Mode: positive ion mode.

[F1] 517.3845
233.1148 100.0 "C12H18NaO3+"; 234.1183 12.9; 235.1273 7.4; 251.1249 2.2; 515.4110 3.5; 517.3860 34.4 "C30H54NaO5+ (precursor)"
C30H54NaO5+; most likely C30H54O5 as [M+Na]+. No structure assigned. (p = 0.88). RT 585 s.

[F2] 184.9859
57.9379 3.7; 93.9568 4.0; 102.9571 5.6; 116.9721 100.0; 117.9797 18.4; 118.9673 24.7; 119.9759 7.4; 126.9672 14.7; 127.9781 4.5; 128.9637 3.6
Reads as inorganic or metal-containing ion. (p = 0.80). RT 666 s.

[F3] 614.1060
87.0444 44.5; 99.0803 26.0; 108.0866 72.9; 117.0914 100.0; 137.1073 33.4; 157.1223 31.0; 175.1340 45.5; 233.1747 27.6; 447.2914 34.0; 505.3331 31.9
Fragments with one fitting formula: 87.0444 C4H7O2+. RT 643 s.

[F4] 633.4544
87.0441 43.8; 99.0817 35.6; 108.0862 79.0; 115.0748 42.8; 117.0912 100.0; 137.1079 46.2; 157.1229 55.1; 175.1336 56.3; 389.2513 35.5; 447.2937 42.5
Fragments with one fitting formula: 87.0441 C4H7O2+. RT 660 s.

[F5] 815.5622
117.0913 4.6 "C6H13O2+"; 175.1331 4.1 "C9H19O3+"; 186.1247 3.7; 389.2517 4.6; 447.2925 5.4; 505.3333 4.7; 563.3785 4.5; 621.4187 4.5; 679.4590 4.4; 815.5627 100.0 "C46H81NaO8P+ (precursor)"
Ion formula probably C46H81NaO8P+. Another ion of the same compound would help confirm this. (p = 0.59). RT 588 s.

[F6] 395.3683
81.0700 25.1 "C6H9+"; 95.0860 25.8 "C7H11+"; 131.0856 24.4 "C10H11+"; 133.1011 56.0 "C10H13+"; 145.1014 100.0 "C11H13+"; 147.1172 61.4 "C11H15+"; 157.1014 33.2 "C12H13+"; 159.1178 71.1 "C12H15+"; 161.1330 26.5 "C12H17+"; 395.3663 63.2 "C29H47+ (precursor)"
C29H47+; most likely C29H50O2 as [M+H-2H2O]+. No structure assigned. Likely class: Steroids and steroid derivatives. (p = 0.90). RT 617 s.

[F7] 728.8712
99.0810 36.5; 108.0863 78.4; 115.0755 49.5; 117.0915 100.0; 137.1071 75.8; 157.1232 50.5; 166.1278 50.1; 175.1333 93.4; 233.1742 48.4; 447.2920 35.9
No confident match or formula. RT 621 s.

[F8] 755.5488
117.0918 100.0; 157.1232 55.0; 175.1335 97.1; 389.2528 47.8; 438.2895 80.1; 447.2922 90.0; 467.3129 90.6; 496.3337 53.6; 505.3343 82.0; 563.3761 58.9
Unassigned. RT 653 s.

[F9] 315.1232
105.0344 37.2 "C7H5O+"; 106.0348 3.4; 149.0602 100.0 "C9H9O2+"; 150.0633 13.5; 151.0668 2.3; 312.3628 2.3; 313.3277 3.4
[M+H]+ of C18H18O5; probably Diethylene glycol dibenzoate, O=C(OCCOCCOC(=O)c1ccccc1)c1ccccc1 or a near isomer. (p = 0.89). RT 584 s.
Chance of each structure for C18H18O5 [M+H]+: 0.42 Diethylene glycol dibenzoate, O=C(OCCOCCOC(=O)c1ccccc1)c1ccccc1; 0.58 none of these

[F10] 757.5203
117.0901 3.5 "C6H13O2+"; 175.1334 3.5 "C9H19O3+"; 184.0734 9.3; 389.2510 4.3; 447.2923 5.1; 505.3344 3.9; 563.3762 4.3; 621.4169 3.7; 679.4617 2.7; 757.5213 100.0 "C42H75N2NaO6P+ (precursor)"
Ion formula probably C42H75N2NaO6P+. Another ion of the same compound would help confirm this. (p = 0.84). RT 566 s.

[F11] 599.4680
195.1013 2.0; 315.1579 2.6; 317.1723 44.5 "C19H25O4+"; 318.1797 4.6; 411.3627 100.0 "C29H47O+"; 412.3660 28.7; 413.3690 5.6
C38H63O5+; most likely C38H62O5 as [M+H]+. No structure assigned. (p = 0.74). RT 612 s.
Chance of each structure for C38H62O5 [M+H]+: 0.15 CCC(CCC(C)C1CCC2C3C(=O)C=C4CC(OC(=O)CCCCCCCC(=O)O)CCC4(C)C3CCC12C)C(C)C (in silico); 0.85 none of these

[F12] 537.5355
281.2947 12.4 "C18H37N2+"; 282.2803 100.0 "C18H36NO+"; 283.2825 17.0; 299.3061 25.2 "C18H39N2O+"; 300.3116 4.8; 336.8044 11.2; 363.7871 5.6; 381.7985 17.9; 426.7956 12.4; 489.8078 4.2
Tentatively N-[2-(hexadecanoylamino)ethyl]hexadecanamide, CCCCCCCCCCCCCCCC(=O)NCCNC(=O)CCCCCCCCCCCCCCC or a related isomer (C34H68N2O2, [M+H]+). Likely class: Fatty Acyls. (p = 0.66). RT 680 s.
Chance of each structure for C34H68N2O2 [M+H]+: 0.66 N-[2-(hexadecanoylamino)ethyl]hexadecanamide, CCCCCCCCCCCCCCCC(=O)NCCNC(=O)CCCCCCCCCCCCCCC; 0.34 none of these

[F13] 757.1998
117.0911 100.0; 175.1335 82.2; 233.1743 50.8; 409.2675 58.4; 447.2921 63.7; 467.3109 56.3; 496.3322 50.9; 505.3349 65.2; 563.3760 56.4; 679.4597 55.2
Unknown. RT 650 s.

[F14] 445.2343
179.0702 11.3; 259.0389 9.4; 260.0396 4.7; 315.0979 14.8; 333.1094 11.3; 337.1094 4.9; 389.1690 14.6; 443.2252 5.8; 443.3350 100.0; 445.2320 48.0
Ion formula probably C20H39NaO7P+. RT 641 s.

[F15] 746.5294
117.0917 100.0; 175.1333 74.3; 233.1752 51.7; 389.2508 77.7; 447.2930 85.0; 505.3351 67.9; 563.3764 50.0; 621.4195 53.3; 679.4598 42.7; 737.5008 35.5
Ranked ion formulas (unconfirmed): C40H77NO9P+ 0.15. RT 566 s.

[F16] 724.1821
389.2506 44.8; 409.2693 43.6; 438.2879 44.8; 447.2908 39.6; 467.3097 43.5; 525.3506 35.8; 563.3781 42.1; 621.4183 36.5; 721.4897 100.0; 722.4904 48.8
Not annotated. RT 569 s.

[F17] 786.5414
117.0912 6.8 "C6H13O2+"; 175.1334 7.1 "C9H19O3+"; 184.0737 25.7; 186.1244 4.0 "C11H17NNa+"; 389.2517 4.6; 447.2936 6.4; 505.3339 5.4; 563.3801 4.8; 679.4611 4.7; 786.5403 100.0 "C44H78NNaO7P+ (precursor)"
Ion formula probably C44H78NNaO7P+. Another ion of the same compound would help confirm this. (p = 0.75). RT 575 s.

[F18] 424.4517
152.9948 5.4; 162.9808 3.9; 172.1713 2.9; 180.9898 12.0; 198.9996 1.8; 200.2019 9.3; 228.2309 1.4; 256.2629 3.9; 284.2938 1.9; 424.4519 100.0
Composition C28H58NO+; not identified further. A better scan would help confirm this. RT 654 s.

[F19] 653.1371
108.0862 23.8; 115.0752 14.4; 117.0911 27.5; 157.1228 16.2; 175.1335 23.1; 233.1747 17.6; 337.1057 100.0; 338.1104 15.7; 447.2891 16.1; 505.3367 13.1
Not annotated. RT 678 s.

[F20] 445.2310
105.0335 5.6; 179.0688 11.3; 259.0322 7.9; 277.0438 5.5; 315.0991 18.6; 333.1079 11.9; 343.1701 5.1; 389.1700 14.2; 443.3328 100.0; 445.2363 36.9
Ion formula probably C20H39NaO7P+. RT 664 s.

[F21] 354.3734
102.0906 3.9 "C5H12NO+"; 352.1799 2.6; 354.3748 100.0 "C23H48NO+ (precursor)"
C23H48NO+; most likely C23H47NO as [M+H]+. No structure assigned. Likely class: Fatty Acyls. A better scan would help confirm this. (p = 0.90). RT 605 s.
Chance of each structure for C23H47NO [M+H]+: 0.07 tricosanamide, CCCCCCCCCCCCCCCCCCCCCCC(N)=O; 0.03 N,N-dimethylhenicosanamide, CCCCCCCCCCCCCCCCCCCCC(=O)N(C)C; 0.90 none of these

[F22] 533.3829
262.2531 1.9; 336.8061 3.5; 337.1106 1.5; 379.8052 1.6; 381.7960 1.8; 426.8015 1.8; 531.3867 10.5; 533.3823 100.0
Ion formula probably C30H54NaO6+. Another ion of the same compound would help confirm this. RT 568 s.

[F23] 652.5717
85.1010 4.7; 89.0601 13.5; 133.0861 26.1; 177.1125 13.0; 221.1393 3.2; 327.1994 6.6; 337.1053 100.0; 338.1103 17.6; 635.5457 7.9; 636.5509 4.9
C36H78NO8+; most likely C36H74O8 as [M+NH4]+. No structure assigned. RT 635 s.

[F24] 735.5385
87.0442 54.8 "C4H7O2+"; 99.0799 43.1 "C6H11O+"; 108.0860 91.7; 115.0755 58.4 "C6H11O2+"; 117.0918 98.2 "C6H13O2+"; 137.1075 39.9; 157.1226 63.5 "C9H17O2+"; 175.1327 100.0 "C9H19O3+"; 184.0741 35.0; 233.1739 48.7
Ion formula probably C42H76N2O6P+. A better scan would help confirm this. (p = 0.69). RT 567 s.

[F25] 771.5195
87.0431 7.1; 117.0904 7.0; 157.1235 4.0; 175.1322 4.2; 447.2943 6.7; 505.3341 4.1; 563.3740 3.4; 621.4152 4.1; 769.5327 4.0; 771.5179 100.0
Fragments with one fitting formula: 87.0431 C4H7O2+. RT 587 s.

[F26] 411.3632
81.0710 17.4 "C6H9+"; 95.0863 5.3 "C7H11+"; 107.0477 4.7 "C7H7O+"; 121.1004 4.1 "C9H13+"; 149.1347 5.2; 157.0995 5.7; 159.1183 4.4 "C12H15+"; 173.1367 3.7; 257.0379 3.5; 411.3629 100.0 "C29H47O+ (precursor)"
Ion formula probably C29H47O+. A better scan would help confirm this. (p = 0.87). RT 599 s.

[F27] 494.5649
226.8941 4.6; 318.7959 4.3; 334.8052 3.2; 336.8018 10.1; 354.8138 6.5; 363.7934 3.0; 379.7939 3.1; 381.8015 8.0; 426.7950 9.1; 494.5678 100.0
Reads as inorganic or metal-containing ion. (p = 0.80). RT 627 s.

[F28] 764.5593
87.0447 49.7 "C4H7O2+"; 99.0811 35.6 "C6H11O+"; 108.0863 86.5; 115.0751 55.4 "C6H11O2+"; 117.0913 100.0 "C6H13O2+"; 137.1076 43.4; 157.1227 65.7 "C9H17O2+"; 166.1285 22.9; 175.1329 85.1 "C9H19O3+"; 233.1745 40.6 "C12H25O4+"
Probably PC O-36:6, C44H78NO7P, as [M+H]+. A better scan would help confirm this. (p = 0.72). RT 579 s.

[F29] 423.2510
117.9624 5.5; 134.9852 10.9 "C3H4O4P+"; 152.9947 40.5 "C3H6O5P+"; 162.9796 35.0 "C4H4O5P+"; 180.9903 100.0 "C4H6O6P+"; 181.9948 5.5; 199.0022 17.5; 384.3668 4.7; 421.2081 8.2; 421.2408 6.1
[M+H]+ of C20H39O7P; best candidate, uncertain: dibutyl 2-dibutoxyphosphorylbutanedioate, CCCCOC(=O)CC(C(=O)OCCCC)P(=O)(OCCCC)OCCCC. A better scan would help confirm this. (p = 0.58). RT 649 s.
Chance of each structure for C20H39O7P [M+H]+: 0.58 dibutyl 2-dibutoxyphosphorylbutanedioate, CCCCOC(=O)CC(C(=O)OCCCC)P(=O)(OCCCC)OCCCC; 0.42 none of these

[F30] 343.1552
105.0340 83.0 "C7H5O+"; 106.0383 4.6; 163.0757 100.0 "C10H11O2+"; 164.0802 8.0; 340.3571 9.9; 341.2673 4.6; 341.3603 14.7
[M+H]+ of C20H22O5; best candidate, uncertain: Di(propylene glycol) dibenzoate, CC(COCC(C)OC(=O)c1ccccc1)OC(=O)c1ccccc1. Likely class: Benzene and substituted derivatives. (p = 0.60). RT 584 s.
Chance of each structure for C20H22O5 [M+H]+: 0.60 Di(propylene glycol) dibenzoate, CC(COCC(C)OC(=O)c1ccccc1)OC(=O)c1ccccc1; 0.11 2-(2-benzoyloxypropoxy)propyl benzoate, CC(COC(=O)c1ccccc1)OCC(C)OC(=O)c1ccccc1; 0.10 3-(3-benzoyloxypropoxy)propyl benzoate, O=C(OCCCOCCCOC(=O)c1ccccc1)c1ccccc1; 0.09 2-(1-benzoyloxypropan-2-yloxy)propyl benzoate, CC(COC(=O)c1ccccc1)OC(C)COC(=O)c1ccccc1; 0.10 none of these

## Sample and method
Species: Homo sapiens
Instrument: maXis
Preparation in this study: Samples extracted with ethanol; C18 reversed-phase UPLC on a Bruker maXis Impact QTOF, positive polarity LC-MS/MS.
Material: oral cavity swab
Method: C18 RP-UPLC maXis Impact positive mode
Clinical group: healthy late preterm infant
